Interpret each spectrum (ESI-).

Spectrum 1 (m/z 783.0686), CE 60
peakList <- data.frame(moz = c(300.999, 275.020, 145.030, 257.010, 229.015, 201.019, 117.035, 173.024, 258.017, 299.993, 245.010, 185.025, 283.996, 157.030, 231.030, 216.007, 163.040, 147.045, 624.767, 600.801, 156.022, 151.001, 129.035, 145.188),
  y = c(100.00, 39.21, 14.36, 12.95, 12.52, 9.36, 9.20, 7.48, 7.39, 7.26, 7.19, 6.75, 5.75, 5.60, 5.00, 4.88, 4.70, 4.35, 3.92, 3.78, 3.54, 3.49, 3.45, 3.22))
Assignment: Tentatively O=C1OC2C(O)OC3COC(=O)c4cc(O)c(O)c(O)c4-c4c(cc(O)c(O)c4O)C(=O)OC3C2OC(=O)c2cc(O)c(O)c(O)c2-c2cc1c(O)c(O)c2O or a related isomer (C34H24O22, [M-H]-). Class: Tannins. Confidence 0.52. Retention time: 185 s.
Ranked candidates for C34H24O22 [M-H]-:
  Pedunculagin, O=C1OCC2OC(O)C3OC(=O)c4cc(O)c(O)c(O)c4-c4c(cc(O)c(O)c4O)C(=O)OC3C2OC(=O)c2cc(O)c(O)c(O)c2-c2c1cc(O)c(O)c2O, p=0.35
  O=C1OCC2OC(O)C3OC(=O)c4cc(O)c(O)c(O)c4-c4c(cc(O)c(O)c4O)C(=O)OC2C3OC(=O)c2cc(O)c(O)c(O)c2-c2c1cc(O)c(O)c2O, p=0.05
  O=C1OC2C(O)OC3COC(=O)c4cc(O)c(O)c(O)c4-c4c(cc(O)c(O)c4O)C(=O)OC3C2OC(=O)c2cc(O)c(O)c(O)c2-c2cc1c(O)c(O)c2O, p=0.04
  O=C1OCC2OC3OC(=O)c4cc(O)c(O)c(O)c4-c4c(cc(O)c(O)c4O)C(=O)OC(C3O)C2OC(=O)c2cc(O)c(O)c(O)c2-c2c1cc(O)c(O)c2O, p=0.03
  none of these, p=0.53
Fragment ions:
  117.035 C8H5O-
  145.030 C9H5O2-
  147.045 C9H7O2-
  163.040 C9H7O3-
  231.030 C12H7O5-
  275.020 C13H7O7-

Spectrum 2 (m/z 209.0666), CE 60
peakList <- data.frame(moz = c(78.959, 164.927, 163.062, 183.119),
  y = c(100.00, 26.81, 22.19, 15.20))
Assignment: The ion is C7H13O7-. Some main peaks are unassigned, so the spectrum may be mixed. Retention time: 181 s.

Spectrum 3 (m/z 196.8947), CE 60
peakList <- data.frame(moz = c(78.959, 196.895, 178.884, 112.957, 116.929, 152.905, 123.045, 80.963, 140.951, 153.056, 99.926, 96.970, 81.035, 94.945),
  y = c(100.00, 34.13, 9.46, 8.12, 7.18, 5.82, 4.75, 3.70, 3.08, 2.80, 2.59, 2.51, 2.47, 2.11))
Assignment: Reads as inorganic or metal-containing ion. Confidence 0.80. Retention time: 181 s.

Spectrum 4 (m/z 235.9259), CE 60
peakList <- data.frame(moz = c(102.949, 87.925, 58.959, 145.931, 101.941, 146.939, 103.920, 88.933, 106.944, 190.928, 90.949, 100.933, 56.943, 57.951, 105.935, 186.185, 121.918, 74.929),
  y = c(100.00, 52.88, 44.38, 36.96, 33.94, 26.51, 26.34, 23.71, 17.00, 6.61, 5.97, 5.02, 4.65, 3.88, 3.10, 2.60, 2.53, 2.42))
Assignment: Reads as inorganic or metal-containing ion. Confidence 0.80. Retention time: 183 s.

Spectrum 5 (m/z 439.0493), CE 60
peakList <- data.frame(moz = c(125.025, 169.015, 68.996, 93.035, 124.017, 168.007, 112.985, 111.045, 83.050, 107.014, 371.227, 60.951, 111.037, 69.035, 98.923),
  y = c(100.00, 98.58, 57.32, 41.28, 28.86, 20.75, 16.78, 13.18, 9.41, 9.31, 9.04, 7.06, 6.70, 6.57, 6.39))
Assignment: Ion formula probably C16H14F3O11-. Confidence 0.66. Retention time: 183 s.
Fragment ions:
  68.996 CF3-
  69.035 C4H5O-
  83.050 C5H7O-
  93.035 C6H5O-
  111.045 C6H7O2-
  112.985 C2F3O2-
  124.017 C6H4O3-•
  125.025 C6H5O3-
  169.015 C7H5O5-

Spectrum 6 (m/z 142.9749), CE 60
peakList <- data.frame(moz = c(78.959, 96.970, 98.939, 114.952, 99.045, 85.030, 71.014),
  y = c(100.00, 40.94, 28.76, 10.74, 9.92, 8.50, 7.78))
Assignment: Ion formula probably CH4O6P-. Confidence 0.87. Retention time: 180 s.
Fragment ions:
  78.959 O3P-
  96.970 H2O4P-

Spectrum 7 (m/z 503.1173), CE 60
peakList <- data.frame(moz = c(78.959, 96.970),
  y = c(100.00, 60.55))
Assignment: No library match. Candidate ion formulas, none certain: C28H21ClFN2O4- (score 0.08, explains 79%). Retention time: 183 s.

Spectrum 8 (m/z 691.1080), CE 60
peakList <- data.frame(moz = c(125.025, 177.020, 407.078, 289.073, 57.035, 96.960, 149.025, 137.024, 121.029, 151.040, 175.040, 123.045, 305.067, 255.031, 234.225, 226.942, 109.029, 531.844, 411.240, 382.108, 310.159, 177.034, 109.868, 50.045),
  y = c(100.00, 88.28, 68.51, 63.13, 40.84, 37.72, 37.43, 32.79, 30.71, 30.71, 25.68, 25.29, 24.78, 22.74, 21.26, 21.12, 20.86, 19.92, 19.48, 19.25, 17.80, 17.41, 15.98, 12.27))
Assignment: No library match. Formula: undetermined. Small ions: 125.025 C6H5O3-, 123.045 C7H7O2-, 121.029 C7H5O2-, 109.029 C6H5O2-, 57.035 C3H5O-. Retention time: 184 s.

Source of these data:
Organism: Quercus ilex
Instrument: Thermo Q Exactive Orbitrap
Study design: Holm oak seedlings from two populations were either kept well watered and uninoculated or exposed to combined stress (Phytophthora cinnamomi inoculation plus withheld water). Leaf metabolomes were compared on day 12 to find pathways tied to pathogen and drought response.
Material: leaf
Method: negative mode
Time: day 12
Treatment: control (watered, not inoculated)
This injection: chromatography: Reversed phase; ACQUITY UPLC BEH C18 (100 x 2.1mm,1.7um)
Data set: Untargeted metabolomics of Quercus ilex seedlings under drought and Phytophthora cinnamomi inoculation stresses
